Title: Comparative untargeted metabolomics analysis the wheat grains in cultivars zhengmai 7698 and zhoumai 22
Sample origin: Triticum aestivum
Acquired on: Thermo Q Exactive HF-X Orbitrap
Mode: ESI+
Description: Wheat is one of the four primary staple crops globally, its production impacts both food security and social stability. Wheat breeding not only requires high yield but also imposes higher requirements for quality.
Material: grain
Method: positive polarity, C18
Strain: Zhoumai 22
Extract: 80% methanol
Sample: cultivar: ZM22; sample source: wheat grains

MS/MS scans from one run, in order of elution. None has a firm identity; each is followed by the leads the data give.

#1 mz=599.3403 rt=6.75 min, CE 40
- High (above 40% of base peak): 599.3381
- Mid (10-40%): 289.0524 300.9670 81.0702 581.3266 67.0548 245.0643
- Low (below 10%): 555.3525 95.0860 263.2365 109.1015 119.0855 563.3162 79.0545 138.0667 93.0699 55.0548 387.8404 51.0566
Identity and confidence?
Precursor loses CO2 to 555.3525. By mass alone: 138.0667 C6H8N3O+, 119.0855 C9H11+, 109.1015 C8H13+, 95.0860 C7H11+, 93.0699 C7H9+, 81.0702 C6H9+, 79.0545 C6H7+, 67.0548 C5H7+, 55.0548 C4H7+. No confident formula. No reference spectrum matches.

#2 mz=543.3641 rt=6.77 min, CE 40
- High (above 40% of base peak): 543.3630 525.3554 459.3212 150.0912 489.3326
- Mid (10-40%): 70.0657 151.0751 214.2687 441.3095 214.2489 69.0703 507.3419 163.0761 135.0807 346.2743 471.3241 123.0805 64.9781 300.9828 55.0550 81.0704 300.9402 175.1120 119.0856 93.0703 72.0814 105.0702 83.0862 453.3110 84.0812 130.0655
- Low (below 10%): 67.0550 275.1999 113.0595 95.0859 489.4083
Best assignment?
Tentative composition C28H51N2O8+. Confidence 0.74.
Peak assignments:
  543.3630 C28H51N2O8+ (precursor)
  525.3554 C28H49N2O7+ (loss of H2O)
  489.3326 C28H45N2O5+ (loss of 3 H2O)
  471.3241 C28H43N2O4+ (loss of H8O4)
  453.3110 C28H41N2O3+ (loss of H10O5)
  441.3095 C24H43NO6+•
  346.2743 C22H36NO2+
  175.1120 C12H15O+
  163.0761 C10H11O2+
  151.0751 C9H11O2+
  150.0912 C9H12NO+
  135.0807 C9H11O+
  130.0655 C9H8N+
  123.0805 C8H11O+
  119.0856 C9H11+
  113.0595 C6H9O2+
  105.0702 C8H9+
  95.0859 C7H11+
  93.0703 C7H9+
  84.0812 C5H10N+
  83.0862 C6H11+
  81.0704 C6H9+
  72.0814 C4H10N+
  70.0657 C4H8N+
  69.0703 C5H9+
  67.0550 C5H7+
  55.0550 C4H7+

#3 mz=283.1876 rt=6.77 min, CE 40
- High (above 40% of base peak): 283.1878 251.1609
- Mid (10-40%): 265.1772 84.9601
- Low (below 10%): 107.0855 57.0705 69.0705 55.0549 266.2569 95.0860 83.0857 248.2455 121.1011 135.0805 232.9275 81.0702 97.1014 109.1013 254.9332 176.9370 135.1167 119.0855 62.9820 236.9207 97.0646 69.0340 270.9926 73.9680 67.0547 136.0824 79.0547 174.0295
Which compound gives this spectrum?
Likely formula C14H28O4 ([M+Na]+, ion C14H28NaO4+). Confidence 0.90.
Peak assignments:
  283.1878 C14H28NaO4+ (precursor)
  265.1772 C14H26NaO3+ (loss of H2O)
  135.1167 C10H15+
  135.0805 C9H11O+
  121.1011 C9H13+
  119.0855 C9H11+
  109.1013 C8H13+
  107.0855 C8H11+
  97.1014 C7H13+
  97.0646 C6H9O+
  95.0860 C7H11+
  83.0857 C6H11+
  81.0702 C6H9+
  79.0547 C6H7+
  69.0705 C5H9+
  69.0340 C4H5O+
  67.0547 C5H7+
  57.0705 C4H9+
  55.0549 C4H7+

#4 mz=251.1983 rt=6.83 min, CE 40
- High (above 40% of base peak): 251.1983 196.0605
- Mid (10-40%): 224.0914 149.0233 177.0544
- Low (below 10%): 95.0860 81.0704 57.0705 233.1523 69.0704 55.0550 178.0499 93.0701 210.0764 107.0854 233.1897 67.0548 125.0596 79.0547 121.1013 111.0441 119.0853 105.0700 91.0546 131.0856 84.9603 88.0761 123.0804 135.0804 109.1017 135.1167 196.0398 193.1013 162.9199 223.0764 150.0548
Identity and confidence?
By mass alone: 69.0704 C5H9+, 57.0705 C4H9+, 55.0550 C4H7+. No confident formula. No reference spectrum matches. The spectrum may be mixed.

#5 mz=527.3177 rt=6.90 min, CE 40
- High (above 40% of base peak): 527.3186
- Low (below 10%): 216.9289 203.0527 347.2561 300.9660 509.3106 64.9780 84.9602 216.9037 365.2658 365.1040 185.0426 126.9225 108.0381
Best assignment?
Tentative composition C26H48NaO9+.

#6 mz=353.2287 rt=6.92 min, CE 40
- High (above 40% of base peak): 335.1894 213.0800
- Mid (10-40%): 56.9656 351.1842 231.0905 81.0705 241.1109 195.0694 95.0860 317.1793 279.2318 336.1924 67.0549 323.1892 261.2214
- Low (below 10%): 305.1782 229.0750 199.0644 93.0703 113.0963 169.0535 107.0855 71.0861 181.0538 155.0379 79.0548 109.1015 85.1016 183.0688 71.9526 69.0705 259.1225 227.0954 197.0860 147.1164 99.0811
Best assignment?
By mass alone: 113.0963 C7H13O+, 109.1015 C8H13+, 107.0855 C8H11+, 95.0860 C7H11+, 93.0703 C7H9+, 85.1016 C6H13+, 81.0705 C6H9+, 79.0548 C6H7+, 71.0861 C5H11+, 69.0705 C5H9+, 67.0549 C5H7+. No confident formula. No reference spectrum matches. The spectrum may be mixed.

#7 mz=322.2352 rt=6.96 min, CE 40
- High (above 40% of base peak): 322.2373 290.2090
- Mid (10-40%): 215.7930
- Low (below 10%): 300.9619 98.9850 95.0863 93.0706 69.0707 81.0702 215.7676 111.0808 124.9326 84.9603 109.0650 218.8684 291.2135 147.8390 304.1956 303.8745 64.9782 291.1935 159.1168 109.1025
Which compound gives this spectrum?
Precursor loses CH4O to 290.2090. By mass alone: 111.0808 C7H11O+, 95.0863 C7H11+, 93.0706 C7H9+, 81.0702 C6H9+, 69.0707 C5H9+. No confident formula. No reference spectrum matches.

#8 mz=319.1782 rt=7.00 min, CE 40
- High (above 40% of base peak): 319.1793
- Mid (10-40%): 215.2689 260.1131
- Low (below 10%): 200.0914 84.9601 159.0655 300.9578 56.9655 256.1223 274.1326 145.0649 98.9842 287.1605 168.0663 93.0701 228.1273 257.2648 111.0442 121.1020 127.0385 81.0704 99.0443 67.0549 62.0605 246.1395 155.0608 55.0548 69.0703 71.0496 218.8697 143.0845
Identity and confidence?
The ion is C19H24N2NaO+. Another ion of the same compound would help confirm this.
